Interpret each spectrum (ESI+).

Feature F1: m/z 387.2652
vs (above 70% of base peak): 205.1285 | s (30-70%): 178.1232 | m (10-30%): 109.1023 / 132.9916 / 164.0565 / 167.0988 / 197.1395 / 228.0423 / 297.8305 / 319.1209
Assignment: Ion formula probably C23H35N2O3+. Much of the strong signal is not assigned to this ion. Eluted at 219 s.

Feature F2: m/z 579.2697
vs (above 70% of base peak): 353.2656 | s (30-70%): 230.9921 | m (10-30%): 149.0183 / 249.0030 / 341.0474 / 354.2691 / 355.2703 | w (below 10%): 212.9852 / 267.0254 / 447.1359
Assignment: Ion formula probably C28H45NaO9P+. This ion alone may not settle the call. Confidence 0.82. Eluted at 379 s.

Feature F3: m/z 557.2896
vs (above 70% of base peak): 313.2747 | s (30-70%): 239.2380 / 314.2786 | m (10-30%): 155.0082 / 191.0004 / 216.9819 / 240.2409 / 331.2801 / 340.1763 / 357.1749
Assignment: Ion formula probably C28H46O9P+. This ion alone may not settle the call. Eluted at 381 s.

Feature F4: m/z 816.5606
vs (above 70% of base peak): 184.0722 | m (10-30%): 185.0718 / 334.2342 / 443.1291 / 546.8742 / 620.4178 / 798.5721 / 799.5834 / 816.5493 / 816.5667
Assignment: Ion formula probably C47H79NO8P+. This scan alone may not settle the call. Eluted at 466 s.

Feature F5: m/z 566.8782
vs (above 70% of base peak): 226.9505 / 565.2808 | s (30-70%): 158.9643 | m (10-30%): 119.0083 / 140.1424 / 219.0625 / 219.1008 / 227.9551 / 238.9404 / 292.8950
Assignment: Likely inorganic or metal-containing ion. This scan alone may not settle the call. Confidence 0.71. Eluted at 515 s.

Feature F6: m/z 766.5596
vs (above 70% of base peak): 184.0738 | m (10-30%): 125.0001 [C2H6O4P+] / 186.0838 / 226.9542 / 336.9395 / 362.9293 / 498.8815 / 766.5703 | w (below 10%): 129.9839 / 357.1389
Assignment: Tentatively the lipid PC 32:0;O2 (C40H80NO10P, [M+H]+). This scan alone may not settle the call. Confidence 0.65. Eluted at 528 s.

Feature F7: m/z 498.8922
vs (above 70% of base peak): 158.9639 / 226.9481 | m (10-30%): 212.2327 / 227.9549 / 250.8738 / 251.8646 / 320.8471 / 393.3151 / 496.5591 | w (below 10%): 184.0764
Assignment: Likely inorganic or metal-containing ion. This scan alone may not settle the call. Confidence 0.73. Eluted at 550 s.

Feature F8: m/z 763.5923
vs (above 70% of base peak): 393.2984 | s (30-70%): 184.0715 [C5H15NO4P+] / 394.2979 | m (10-30%): 226.9475 / 285.9310 / 336.9202 / 353.9158 / 391.2915 / 421.8947 / 472.8988
Assignment: Tentatively the lipid PC 33:1 (C41H80NO8P, [M+NH4]+). Confidence 0.58. Eluted at 555 s.

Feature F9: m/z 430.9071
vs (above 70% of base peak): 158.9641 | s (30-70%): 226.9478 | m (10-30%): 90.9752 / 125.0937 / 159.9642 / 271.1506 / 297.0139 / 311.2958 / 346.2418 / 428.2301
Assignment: Likely inorganic or metal-containing ion. This scan alone may not settle the call. Confidence 0.68. Eluted at 581 s.

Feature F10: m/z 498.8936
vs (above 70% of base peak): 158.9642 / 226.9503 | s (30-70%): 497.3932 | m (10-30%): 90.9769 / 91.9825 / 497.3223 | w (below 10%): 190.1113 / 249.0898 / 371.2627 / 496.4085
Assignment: Likely inorganic or metal-containing ion. This scan alone may not settle the call. Confidence 0.52. Eluted at 590 s.

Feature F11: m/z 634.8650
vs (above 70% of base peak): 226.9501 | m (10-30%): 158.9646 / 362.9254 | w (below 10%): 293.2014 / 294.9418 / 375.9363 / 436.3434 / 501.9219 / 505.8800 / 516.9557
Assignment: Likely inorganic or metal-containing ion. Confidence 0.80. Eluted at 590 s.

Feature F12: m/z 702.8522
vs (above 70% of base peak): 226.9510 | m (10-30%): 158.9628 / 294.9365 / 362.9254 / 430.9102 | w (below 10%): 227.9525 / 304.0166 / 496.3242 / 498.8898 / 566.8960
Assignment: Probably not a sample metabolite as such: salt cluster ion, C7H14O21P2Na9+. This scan alone may not settle the call. Confidence 0.77. Eluted at 591 s.

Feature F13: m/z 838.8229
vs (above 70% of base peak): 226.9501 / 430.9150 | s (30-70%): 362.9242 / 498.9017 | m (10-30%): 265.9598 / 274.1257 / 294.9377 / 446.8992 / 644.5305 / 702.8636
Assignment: Probably not a sample metabolite as such: salt cluster ion, C9H11N2O25Na11K+. This scan alone may not settle the call. Confidence 0.58. Eluted at 592 s.

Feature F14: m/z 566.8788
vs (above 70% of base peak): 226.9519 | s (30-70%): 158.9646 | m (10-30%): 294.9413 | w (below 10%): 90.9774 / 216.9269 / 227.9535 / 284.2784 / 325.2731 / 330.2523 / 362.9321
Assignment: Likely inorganic or metal-containing ion. Confidence 0.80. Eluted at 602 s.

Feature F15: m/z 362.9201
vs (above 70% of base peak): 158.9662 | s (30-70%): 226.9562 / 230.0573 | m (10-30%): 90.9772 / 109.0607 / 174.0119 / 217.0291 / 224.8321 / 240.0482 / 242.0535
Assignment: Likely inorganic or metal-containing ion. This scan alone may not settle the call. Confidence 0.60. Eluted at 608 s.

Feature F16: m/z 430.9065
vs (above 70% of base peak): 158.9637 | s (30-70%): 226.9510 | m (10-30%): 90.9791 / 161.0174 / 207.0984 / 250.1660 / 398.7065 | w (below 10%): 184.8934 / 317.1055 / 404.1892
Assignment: Likely inorganic or metal-containing ion. This scan alone may not settle the call. Confidence 0.69. Eluted at 615 s.

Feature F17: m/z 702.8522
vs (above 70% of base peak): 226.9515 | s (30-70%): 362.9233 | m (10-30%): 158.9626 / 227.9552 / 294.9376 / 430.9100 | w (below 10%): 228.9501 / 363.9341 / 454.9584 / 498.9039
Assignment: Probably not a sample metabolite as such: salt cluster ion, C7H14O21P2Na9+. This scan alone may not settle the call. Confidence 0.70. Eluted at 621 s.

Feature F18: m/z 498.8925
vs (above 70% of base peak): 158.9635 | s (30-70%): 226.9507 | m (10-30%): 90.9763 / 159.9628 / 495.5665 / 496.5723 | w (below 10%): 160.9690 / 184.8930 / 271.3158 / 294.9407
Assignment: Likely inorganic or metal-containing ion. Confidence 0.80. Eluted at 632 s.

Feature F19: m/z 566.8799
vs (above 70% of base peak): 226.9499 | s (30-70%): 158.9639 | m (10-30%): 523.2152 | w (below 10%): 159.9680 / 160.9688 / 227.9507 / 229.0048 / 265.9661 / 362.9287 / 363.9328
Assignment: Likely inorganic or metal-containing ion. Confidence 0.80. Eluted at 634 s.

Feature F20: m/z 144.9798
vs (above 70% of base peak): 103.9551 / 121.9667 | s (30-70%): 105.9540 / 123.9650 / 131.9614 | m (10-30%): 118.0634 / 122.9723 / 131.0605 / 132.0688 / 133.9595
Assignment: Likely inorganic or metal-containing ion. Confidence 0.80. Eluted at 656 s.

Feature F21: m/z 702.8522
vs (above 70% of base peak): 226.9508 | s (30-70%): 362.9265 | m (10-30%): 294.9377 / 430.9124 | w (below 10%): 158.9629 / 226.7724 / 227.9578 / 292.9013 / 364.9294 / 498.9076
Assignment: Probably not a sample metabolite as such: salt cluster ion, C7H14O21P2Na9+. This scan alone may not settle the call. Confidence 0.69. Eluted at 656 s.

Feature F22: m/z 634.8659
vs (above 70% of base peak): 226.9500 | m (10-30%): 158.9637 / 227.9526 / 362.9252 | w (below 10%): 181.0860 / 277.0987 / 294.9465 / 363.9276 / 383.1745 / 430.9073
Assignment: Likely inorganic or metal-containing ion. Confidence 0.80. Eluted at 656 s.

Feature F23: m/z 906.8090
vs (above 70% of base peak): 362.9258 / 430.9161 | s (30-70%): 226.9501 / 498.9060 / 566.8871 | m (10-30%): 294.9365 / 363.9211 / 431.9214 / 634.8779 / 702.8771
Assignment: Probably not a sample metabolite as such: salt cluster ion, C10H15O27S2Na12+. This scan alone may not settle the call. Confidence 0.57. Eluted at 661 s.

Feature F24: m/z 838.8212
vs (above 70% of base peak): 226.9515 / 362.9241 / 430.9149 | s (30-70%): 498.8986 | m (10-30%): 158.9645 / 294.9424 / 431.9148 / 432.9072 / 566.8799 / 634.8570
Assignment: Probably not a sample metabolite as such: salt cluster ion, C9H11N2O25Na11K+. This scan alone may not settle the call. Confidence 0.59. Eluted at 664 s.

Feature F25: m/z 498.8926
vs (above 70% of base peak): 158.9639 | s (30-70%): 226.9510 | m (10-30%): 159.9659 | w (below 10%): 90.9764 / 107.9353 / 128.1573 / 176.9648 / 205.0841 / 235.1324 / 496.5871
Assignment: Likely inorganic or metal-containing ion. Confidence 0.80. Eluted at 666 s.

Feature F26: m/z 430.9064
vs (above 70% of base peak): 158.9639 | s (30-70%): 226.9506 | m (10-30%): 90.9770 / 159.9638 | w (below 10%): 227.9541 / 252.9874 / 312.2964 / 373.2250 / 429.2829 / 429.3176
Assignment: Likely inorganic or metal-containing ion. Confidence 0.80. Eluted at 681 s.

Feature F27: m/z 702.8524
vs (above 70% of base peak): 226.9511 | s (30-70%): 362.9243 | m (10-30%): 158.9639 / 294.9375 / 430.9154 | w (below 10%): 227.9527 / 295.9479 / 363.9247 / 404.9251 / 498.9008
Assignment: Probably not a sample metabolite as such: salt cluster ion, C7H9N2O21Na9K+. Confidence 0.57. Eluted at 688 s.

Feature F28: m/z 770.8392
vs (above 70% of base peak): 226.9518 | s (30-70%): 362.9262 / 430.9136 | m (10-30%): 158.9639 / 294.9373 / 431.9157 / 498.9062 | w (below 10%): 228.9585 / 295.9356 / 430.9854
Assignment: Probably not a sample metabolite as such: salt cluster ion, C11H7O18F6Na10+. Confidence 0.90. Eluted at 688 s.

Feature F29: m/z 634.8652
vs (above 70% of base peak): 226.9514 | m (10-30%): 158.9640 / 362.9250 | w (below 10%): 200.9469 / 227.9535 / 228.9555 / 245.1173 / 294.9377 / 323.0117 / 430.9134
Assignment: Likely inorganic or metal-containing ion. Confidence 0.80. Eluted at 689 s.

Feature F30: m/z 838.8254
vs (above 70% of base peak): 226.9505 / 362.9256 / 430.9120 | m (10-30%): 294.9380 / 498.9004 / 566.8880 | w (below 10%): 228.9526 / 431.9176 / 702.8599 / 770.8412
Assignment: Probably not a sample metabolite as such: salt cluster ion, C9H8O17F12P2Na7+. This scan alone may not settle the call. Confidence 0.61. Eluted at 696 s.

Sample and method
Organism: Acropora yongei
MS platform: maXis
Study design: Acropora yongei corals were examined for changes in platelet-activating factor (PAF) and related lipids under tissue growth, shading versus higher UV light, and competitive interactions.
This injection: extract: 70% methanol; material: coral tissue extract; method: C18 UPLC, positive ESI, maXis Q-TOF
Dataset: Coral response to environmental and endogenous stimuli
